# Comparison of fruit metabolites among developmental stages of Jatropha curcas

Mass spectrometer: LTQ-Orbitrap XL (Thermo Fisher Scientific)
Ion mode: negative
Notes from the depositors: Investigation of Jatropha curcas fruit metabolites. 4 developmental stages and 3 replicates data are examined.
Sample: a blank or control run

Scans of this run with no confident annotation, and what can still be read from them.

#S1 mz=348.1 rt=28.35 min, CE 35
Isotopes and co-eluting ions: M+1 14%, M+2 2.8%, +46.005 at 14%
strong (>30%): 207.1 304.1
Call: Tentatively Ampicillin, CC1(C)SC2C(NC(=O)C(N)c3ccccc3)C(=O)N2C1C(=O)O or a related isomer (C16H19N3O4S, [M-H]-). This scan alone may not settle the call. Estimated probability 0.68.
Candidates for C16H19N3O4S [M-H]-, with the chance of each: Ampicillin, CC1(C)SC2C(NC(=O)C(N)c3ccccc3)C(=O)N2C1C(=O)O, p=68%; Penicillin T, CC1(C)SC2C(NC(=O)Cc3ccc(N)cc3)C(=O)N2C1C(=O)O, p=3%; not listed, p=29%

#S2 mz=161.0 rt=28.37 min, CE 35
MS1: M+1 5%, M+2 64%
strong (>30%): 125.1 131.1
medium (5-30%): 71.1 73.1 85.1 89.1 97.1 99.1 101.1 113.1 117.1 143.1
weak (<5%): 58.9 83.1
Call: Ion formula probably C6H3Cl2O-. This scan alone may not settle the call.

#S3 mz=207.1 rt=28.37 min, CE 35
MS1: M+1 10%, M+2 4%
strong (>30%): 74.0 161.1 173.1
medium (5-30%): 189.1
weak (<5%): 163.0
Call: Ion formula probably C10H11N2OS-. Possibly formed in the source.

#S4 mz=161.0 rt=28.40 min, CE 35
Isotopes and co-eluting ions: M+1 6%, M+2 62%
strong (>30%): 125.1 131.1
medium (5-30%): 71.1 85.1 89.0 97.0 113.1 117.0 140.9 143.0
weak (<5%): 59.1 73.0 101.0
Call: Ion formula probably C6H3Cl2O-. This scan alone may not settle the call.

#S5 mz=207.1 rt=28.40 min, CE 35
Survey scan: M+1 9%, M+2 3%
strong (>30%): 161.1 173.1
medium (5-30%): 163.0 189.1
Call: Ion formula probably C10H11N2OS-. Possibly formed in the source.

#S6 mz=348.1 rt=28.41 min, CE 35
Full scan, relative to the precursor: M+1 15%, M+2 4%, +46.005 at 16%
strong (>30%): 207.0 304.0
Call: Tentatively Ampicillin, CC1(C)SC2C(NC(=O)C(N)c3ccccc3)C(=O)N2C1C(=O)O or a related isomer (C16H19N3O4S, [M-H]-). This scan alone may not settle the call. Estimated probability 0.68.
Candidates for C16H19N3O4S [M-H]-, with the chance of each: Ampicillin, CC1(C)SC2C(NC(=O)C(N)c3ccccc3)C(=O)N2C1C(=O)O, p=68%; Penicillin T, CC1(C)SC2C(NC(=O)Cc3ccc(N)cc3)C(=O)N2C1C(=O)O, p=3%; not listed, p=29%

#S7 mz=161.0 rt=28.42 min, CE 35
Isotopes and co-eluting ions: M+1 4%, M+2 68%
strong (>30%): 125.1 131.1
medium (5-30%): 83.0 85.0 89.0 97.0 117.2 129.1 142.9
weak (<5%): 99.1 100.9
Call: Ion formula probably C6H3Cl2O-. This scan alone may not settle the call.

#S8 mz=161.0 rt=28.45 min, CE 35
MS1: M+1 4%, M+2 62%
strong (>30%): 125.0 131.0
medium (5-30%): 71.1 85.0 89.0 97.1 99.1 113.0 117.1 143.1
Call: Ion formula probably C6H3Cl2O-. This scan alone may not settle the call.

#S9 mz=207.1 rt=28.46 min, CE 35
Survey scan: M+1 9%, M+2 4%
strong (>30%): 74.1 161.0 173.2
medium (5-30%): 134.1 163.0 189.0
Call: Ion formula probably C10H11N2OS-. Possibly formed in the source.

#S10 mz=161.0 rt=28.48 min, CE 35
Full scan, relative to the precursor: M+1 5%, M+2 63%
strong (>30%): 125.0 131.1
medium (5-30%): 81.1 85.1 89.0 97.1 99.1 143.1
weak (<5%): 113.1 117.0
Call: Ion formula probably C6H3Cl2O-. This scan alone may not settle the call.

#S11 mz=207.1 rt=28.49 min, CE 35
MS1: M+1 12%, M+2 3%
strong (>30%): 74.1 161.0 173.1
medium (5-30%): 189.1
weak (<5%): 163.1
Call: Ion formula probably C10H11N2OS-. Possibly formed in the source.

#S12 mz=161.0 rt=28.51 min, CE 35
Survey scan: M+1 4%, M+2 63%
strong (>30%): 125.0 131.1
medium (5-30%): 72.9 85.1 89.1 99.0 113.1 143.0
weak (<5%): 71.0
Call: Ion formula probably C6H3Cl2O-. This scan alone may not settle the call.

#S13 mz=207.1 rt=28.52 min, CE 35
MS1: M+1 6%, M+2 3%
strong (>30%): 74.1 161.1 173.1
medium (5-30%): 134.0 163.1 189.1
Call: Ion formula probably C10H11N2OS-. Possibly formed in the source.

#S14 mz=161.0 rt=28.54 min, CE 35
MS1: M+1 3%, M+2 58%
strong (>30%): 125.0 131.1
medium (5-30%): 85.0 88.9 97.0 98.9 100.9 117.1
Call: Ion formula probably C6H3Cl2O-. Possibly formed in the source.

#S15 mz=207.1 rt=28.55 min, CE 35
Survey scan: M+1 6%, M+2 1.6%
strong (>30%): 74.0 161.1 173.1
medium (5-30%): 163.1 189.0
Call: Ion formula probably C10H11N2OS-. Possibly formed in the source.

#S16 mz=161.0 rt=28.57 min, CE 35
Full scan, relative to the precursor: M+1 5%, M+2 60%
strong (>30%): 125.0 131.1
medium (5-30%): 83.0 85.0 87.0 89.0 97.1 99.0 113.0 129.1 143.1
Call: Ion formula probably C6H3Cl2O-. Possibly formed in the source.

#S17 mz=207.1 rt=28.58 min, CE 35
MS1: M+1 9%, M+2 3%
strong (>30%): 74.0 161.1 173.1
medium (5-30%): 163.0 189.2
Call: Ion formula probably C10H11N2OS-. Possibly formed in the source.

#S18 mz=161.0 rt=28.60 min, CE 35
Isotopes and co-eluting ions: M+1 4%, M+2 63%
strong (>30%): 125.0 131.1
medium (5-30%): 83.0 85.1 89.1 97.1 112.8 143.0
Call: Ion formula probably C6H3Cl2O-. Possibly formed in the source.

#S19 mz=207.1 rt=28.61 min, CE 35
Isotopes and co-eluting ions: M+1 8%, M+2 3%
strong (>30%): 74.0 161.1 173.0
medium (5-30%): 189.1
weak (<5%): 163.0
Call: Ion formula probably C10H11N2OS-. Possibly formed in the source.

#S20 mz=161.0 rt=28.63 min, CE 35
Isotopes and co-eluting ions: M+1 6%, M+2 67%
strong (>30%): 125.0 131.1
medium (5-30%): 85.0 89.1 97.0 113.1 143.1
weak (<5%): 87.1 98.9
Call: Ion formula probably C6H3Cl2O-. Possibly formed in the source.

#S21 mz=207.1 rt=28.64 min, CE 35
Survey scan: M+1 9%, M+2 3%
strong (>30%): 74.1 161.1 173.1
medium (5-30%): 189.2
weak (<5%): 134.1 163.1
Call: Ion formula probably C10H11N2OS-. Possibly formed in the source.

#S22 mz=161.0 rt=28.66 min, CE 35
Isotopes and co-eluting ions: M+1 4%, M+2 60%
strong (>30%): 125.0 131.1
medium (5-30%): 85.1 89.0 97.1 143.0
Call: Ion formula probably C6H3Cl2O-. Possibly formed in the source.
